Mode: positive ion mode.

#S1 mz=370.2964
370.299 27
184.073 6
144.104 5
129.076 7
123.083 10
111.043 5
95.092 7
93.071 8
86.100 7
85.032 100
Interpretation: Ion formula C21H40NO4+; adduct and structure open. Much of the strong signal is not assigned to this ion. Retention 168 s.

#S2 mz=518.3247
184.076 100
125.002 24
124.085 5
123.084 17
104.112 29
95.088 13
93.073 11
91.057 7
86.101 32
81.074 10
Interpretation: C26H49NO7P+; most likely C26H48NO7P as [M+H]+. No structure assigned. Retention 168 s.

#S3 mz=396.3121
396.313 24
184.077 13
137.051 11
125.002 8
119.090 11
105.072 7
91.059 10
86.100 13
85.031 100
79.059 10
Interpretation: Ion formula probably C23H42NO4+. Much of the strong signal is not assigned to this ion. Retention 169 s.

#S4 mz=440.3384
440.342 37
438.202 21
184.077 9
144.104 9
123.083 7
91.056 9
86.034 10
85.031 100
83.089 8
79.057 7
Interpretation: Ion formula probably C25H46NO5+. This scan alone may not settle the call. Much of the strong signal is not assigned to this ion. Retention 169 s.

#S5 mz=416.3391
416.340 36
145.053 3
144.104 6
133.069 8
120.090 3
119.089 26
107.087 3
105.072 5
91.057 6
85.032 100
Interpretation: Ion formula probably C23H46NO5+. Another ion of the same compound would help confirm this. Much of the strong signal is not assigned to this ion. Retention 172 s.

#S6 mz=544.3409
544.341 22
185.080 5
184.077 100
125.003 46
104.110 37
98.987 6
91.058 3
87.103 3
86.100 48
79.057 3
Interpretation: A weak lead: LPC 20:4, C28H50NO7P, [M+H]+. Retention 176 s.

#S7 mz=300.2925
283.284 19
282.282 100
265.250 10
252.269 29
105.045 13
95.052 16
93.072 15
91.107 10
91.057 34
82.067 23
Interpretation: Ion formula C18H38NO2+; adduct and structure open. This scan alone may not settle the call. Retention 176 s.

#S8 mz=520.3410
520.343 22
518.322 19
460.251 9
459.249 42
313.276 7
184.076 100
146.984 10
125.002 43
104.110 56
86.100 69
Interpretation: Ion formula C26H51NO7P+; adduct and structure open. This scan alone may not settle the call. Retention 177 s.

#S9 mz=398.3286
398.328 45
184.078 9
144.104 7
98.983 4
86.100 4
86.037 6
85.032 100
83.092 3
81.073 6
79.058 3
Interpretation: Ion formula C23H44NO4+; adduct and structure open. This scan alone may not settle the call. Much of the strong signal is not assigned to this ion. Retention 178 s.

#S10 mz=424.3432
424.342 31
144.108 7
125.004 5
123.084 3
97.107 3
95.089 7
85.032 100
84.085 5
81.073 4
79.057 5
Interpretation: Ion formula C25H46NO4+; adduct and structure open. This scan alone may not settle the call. Much of the strong signal is not assigned to this ion. Retention 179 s.

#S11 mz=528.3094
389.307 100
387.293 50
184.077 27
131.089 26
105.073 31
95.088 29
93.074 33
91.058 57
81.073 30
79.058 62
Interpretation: Ion formula probably C27H47NO7P+. Much of the strong signal is not assigned to this ion. Retention 182 s.

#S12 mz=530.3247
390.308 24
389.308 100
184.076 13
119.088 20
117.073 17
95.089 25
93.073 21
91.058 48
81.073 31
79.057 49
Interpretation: Ion formula C27H49NO7P+; adduct and structure open. This scan alone may not settle the call. Much of the strong signal is not assigned to this ion. Retention 183 s.

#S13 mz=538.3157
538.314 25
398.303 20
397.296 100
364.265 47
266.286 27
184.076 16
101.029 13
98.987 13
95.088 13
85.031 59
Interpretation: Ion formula probably C25H49NO9P+. This scan alone may not settle the call. Retention 185 s.

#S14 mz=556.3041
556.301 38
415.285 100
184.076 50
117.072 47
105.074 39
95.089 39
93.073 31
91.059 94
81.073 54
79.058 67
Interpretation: Precursor loses C2H8NO4P to 415.285. Retention 187 s.

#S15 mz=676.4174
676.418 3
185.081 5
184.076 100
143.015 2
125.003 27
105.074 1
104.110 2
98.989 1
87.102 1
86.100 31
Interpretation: A weak lead: PC 26:3;O2, C34H62NO10P, [M+H]+. Retention 189 s.

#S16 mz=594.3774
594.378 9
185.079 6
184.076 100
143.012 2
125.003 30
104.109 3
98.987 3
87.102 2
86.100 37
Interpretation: Probably PC 21:1;O, C29H57NO9P, as [M]+. Retention 189 s.

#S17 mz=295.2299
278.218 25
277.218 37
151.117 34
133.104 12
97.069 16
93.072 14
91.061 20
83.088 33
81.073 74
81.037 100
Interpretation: Precursor loses H2O to 277.218. Retention 190 s.

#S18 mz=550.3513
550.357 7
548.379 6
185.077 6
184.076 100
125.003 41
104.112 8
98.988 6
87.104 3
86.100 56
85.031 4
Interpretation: Ion formula probably C27H53NO8P+. Another ion of the same compound would help confirm this. Retention 190 s.

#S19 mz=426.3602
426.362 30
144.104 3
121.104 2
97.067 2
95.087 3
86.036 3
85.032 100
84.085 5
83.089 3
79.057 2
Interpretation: Ion formula C25H48NO4+; adduct and structure open. This scan alone may not settle the call. Much of the strong signal is not assigned to this ion. Retention 192 s.

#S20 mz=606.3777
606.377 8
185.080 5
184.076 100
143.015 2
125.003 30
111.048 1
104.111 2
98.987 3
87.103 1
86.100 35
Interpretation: A weak lead: PC 22:2;O, C30H56NO9P, [M+H]+. Retention 192 s.

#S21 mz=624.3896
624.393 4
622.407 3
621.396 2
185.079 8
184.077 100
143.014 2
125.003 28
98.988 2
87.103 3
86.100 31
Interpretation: A weak lead: PC 22:1;O2, C30H58NO10P, [M+H]+. Retention 192 s.

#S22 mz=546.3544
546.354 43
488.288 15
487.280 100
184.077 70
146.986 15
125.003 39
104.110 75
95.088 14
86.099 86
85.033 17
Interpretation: Ion formula C26H54NNaO7P+; adduct and structure open. This scan alone may not settle the call. Retention 194 s.

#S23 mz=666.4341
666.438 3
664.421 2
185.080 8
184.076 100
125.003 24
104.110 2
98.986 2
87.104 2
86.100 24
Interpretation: A weak lead: PC 25:1;O2, C33H64NO10P, [M+H]+. Retention 195 s.

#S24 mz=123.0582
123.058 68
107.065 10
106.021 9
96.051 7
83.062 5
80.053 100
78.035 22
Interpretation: Precursor loses HNCO to 80.053, CH3NO to 78.035. Retention 195 s.

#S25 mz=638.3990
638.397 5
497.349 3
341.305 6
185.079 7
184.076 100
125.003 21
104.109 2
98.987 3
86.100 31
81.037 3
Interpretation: Ion formula probably C31H59NO10P+. What was isolated is the M+2 isotope of that ion. Retention 195 s.

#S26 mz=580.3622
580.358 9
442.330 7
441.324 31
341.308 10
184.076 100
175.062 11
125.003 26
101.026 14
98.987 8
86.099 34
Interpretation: C28H55NO9P+; most likely C28H54NO9P as [M+H]+. No structure assigned. Likely class: Glycerophospholipids. Retention 196 s.
Fragment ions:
175.062: C10H9NO2+•
441.324: C25H45O6+
580.358: C28H55NO9P+ precursor

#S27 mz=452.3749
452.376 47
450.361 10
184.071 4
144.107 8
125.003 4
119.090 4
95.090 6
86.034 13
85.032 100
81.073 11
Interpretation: Ion formula probably C27H50NO4+. Much of the strong signal is not assigned to this ion. Retention 197 s.

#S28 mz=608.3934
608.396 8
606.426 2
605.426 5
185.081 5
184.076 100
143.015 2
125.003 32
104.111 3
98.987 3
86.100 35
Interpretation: A weak lead: PC 22:1;O, C30H58NO9P, [M+H]+. Retention 198 s.

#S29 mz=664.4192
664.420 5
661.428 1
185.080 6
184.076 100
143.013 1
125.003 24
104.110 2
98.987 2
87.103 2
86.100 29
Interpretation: Ion formula probably C33H63NO10P+. Retention 198 s.

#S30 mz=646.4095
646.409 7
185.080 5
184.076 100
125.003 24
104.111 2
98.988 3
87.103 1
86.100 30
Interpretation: Ion formula probably C33H61NO9P+. Retention 199 s.

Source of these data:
Organism or sample type: Mus musculus
Acquired on: maXis
Sample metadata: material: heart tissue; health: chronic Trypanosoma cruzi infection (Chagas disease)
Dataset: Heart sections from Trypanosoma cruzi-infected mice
